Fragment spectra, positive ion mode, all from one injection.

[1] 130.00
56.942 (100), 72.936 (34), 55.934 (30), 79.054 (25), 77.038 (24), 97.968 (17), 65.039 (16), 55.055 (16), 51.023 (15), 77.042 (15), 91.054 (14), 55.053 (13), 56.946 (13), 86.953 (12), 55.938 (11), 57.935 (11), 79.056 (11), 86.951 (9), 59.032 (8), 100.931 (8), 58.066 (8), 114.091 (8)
Likely inorganic or metal-containing ion. A better scan would help confirm this. Confidence 0.78. It comes off at 835 s.

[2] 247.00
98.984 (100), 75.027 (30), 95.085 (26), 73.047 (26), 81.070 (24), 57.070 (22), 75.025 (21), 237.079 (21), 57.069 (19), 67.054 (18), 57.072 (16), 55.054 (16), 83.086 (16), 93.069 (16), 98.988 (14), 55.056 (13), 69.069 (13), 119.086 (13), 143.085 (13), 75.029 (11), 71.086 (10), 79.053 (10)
By mass alone: 55.054 C4H7+. Formula: undetermined. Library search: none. It comes off at 836 s.

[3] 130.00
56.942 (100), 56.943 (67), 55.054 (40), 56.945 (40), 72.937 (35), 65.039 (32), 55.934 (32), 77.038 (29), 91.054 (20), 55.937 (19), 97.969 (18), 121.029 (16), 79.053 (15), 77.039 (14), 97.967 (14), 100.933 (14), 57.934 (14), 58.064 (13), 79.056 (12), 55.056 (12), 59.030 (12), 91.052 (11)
Likely inorganic or metal-containing ion. A better scan would help confirm this. Confidence 0.78. It comes off at 831 s.

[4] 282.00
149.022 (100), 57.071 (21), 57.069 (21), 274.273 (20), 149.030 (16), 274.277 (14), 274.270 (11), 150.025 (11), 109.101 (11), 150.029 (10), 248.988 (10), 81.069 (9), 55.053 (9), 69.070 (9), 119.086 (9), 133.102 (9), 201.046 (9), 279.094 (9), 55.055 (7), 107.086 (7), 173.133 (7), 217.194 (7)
By mass alone: 69.070 C5H9+. Formula: undetermined. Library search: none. It comes off at 832 s.

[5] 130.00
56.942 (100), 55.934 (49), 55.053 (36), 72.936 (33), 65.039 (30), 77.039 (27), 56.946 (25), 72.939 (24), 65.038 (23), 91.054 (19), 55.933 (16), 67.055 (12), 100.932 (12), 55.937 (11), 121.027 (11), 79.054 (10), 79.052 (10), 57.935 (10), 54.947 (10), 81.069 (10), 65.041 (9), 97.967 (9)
Likely inorganic or metal-containing ion. A better scan would help confirm this. Confidence 0.78. It comes off at 833 s.

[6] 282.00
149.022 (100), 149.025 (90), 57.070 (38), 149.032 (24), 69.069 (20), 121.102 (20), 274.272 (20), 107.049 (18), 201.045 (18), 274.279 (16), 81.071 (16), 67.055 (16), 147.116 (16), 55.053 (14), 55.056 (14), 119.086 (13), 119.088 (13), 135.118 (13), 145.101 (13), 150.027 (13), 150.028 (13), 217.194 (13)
By mass alone: 57.070 C4H9+. Formula: undetermined. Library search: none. It comes off at 834 s.

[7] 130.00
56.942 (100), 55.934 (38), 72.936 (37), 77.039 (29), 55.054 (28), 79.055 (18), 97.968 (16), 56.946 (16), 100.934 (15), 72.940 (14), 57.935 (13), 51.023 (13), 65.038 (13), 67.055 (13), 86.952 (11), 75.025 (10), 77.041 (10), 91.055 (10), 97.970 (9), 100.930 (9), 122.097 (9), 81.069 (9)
Likely inorganic or metal-containing ion. A better scan would help confirm this. Confidence 0.78. It comes off at 838 s.

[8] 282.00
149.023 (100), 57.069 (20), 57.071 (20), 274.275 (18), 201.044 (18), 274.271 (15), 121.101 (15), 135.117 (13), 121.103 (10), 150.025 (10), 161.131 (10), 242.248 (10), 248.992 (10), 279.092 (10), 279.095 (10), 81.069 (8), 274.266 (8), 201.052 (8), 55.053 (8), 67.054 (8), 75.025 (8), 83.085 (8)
Formula: undetermined. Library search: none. It comes off at 833 s.

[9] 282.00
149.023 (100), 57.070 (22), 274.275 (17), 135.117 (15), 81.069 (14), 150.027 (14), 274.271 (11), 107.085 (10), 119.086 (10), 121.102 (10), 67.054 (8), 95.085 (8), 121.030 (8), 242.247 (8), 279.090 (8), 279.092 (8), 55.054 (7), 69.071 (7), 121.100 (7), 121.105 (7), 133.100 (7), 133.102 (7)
By mass alone: 57.070 C4H9+, 55.054 C4H7+. Formula: undetermined. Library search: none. It comes off at 831 s.

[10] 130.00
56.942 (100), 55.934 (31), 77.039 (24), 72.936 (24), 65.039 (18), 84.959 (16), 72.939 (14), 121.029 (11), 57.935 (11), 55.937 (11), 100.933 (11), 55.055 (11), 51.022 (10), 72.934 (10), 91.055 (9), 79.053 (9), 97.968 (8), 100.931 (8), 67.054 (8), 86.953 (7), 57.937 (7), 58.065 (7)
Likely inorganic or metal-containing ion. A better scan would help confirm this. Confidence 0.78. It comes off at 833 s.

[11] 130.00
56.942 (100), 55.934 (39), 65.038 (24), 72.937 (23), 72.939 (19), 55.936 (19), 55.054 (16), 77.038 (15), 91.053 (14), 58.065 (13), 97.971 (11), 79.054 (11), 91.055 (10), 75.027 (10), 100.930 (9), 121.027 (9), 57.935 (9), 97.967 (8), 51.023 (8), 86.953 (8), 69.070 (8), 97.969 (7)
Likely inorganic or metal-containing ion. A better scan would help confirm this. Confidence 0.78. It comes off at 831 s.

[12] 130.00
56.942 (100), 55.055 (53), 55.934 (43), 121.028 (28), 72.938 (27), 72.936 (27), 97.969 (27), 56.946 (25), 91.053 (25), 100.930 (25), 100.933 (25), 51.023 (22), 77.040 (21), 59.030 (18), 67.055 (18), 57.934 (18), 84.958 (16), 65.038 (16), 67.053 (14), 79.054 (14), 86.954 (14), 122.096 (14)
Likely inorganic or metal-containing ion. A better scan would help confirm this. Confidence 0.78. It comes off at 834 s.

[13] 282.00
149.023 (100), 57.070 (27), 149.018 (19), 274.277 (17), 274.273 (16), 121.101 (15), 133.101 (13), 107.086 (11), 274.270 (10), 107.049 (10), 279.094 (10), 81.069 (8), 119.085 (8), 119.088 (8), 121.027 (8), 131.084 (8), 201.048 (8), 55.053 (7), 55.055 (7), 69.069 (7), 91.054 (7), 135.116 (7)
By mass alone: 57.070 C4H9+. Formula: undetermined. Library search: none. It comes off at 833 s.

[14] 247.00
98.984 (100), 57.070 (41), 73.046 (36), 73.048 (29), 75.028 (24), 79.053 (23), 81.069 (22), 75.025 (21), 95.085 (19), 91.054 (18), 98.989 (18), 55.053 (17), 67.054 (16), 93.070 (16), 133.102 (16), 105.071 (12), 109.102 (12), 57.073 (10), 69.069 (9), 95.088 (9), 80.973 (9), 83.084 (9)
By mass alone: 91.054 C7H7+. Possible markers: 91.054 (benzyl or tropylium). Formula: undetermined. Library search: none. It comes off at 834 s.

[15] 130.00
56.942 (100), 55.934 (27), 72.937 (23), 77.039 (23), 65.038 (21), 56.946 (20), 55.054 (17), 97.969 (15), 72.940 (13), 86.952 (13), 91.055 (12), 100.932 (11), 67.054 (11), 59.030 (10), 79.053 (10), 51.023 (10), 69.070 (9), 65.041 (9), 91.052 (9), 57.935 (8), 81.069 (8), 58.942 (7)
Likely inorganic or metal-containing ion. A better scan would help confirm this. Confidence 0.78. It comes off at 836 s.

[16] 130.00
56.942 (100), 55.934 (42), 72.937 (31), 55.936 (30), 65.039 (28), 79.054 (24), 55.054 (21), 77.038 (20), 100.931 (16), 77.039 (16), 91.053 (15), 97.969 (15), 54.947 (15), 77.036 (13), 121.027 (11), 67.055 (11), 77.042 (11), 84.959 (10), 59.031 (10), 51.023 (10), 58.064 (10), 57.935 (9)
Likely inorganic or metal-containing ion. A better scan would help confirm this. Confidence 0.78. It comes off at 834 s.

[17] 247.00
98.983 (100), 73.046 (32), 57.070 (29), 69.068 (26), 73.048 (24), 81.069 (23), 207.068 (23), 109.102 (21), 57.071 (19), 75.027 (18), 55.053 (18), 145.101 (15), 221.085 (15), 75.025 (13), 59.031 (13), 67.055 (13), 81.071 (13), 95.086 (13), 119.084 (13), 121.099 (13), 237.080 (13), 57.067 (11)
By mass alone: 67.055 C5H7+. Formula: undetermined. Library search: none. It comes off at 832 s.

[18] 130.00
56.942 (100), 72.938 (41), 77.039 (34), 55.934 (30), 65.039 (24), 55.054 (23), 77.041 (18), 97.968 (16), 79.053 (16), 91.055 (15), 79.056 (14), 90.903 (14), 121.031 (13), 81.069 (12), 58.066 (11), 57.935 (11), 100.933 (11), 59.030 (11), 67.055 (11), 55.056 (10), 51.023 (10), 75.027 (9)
Likely inorganic or metal-containing ion. A better scan would help confirm this. Confidence 0.78. It comes off at 837 s.

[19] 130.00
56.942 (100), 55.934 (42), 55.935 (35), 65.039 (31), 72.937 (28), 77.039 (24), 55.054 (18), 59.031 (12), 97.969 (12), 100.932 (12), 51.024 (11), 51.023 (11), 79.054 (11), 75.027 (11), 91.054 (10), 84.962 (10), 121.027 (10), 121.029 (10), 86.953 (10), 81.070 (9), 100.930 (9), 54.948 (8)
Likely inorganic or metal-containing ion. A better scan would help confirm this. Confidence 0.78. It comes off at 832 s.

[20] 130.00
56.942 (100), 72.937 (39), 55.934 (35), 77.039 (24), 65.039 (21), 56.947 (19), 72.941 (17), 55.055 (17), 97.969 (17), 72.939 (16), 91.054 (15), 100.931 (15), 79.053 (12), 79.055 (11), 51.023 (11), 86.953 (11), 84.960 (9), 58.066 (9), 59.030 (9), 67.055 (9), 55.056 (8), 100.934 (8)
Likely inorganic or metal-containing ion. A better scan would help confirm this. Confidence 0.78. It comes off at 837 s.

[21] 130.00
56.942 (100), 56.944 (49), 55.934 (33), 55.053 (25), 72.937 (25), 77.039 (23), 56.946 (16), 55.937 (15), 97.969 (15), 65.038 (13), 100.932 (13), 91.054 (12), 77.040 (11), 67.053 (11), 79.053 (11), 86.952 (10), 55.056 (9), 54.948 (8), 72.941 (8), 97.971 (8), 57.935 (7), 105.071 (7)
Likely inorganic or metal-containing ion. A better scan would help confirm this. Confidence 0.78. It comes off at 836 s.

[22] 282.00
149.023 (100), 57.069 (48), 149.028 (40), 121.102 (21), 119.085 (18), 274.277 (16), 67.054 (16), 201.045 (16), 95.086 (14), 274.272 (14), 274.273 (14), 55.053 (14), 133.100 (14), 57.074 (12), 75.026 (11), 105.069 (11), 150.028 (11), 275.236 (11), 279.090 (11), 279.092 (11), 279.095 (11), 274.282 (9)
Formula: undetermined. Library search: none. It comes off at 834 s.

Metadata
Method: in-house method, reversed-phase LC-HRMS
Run type: blank
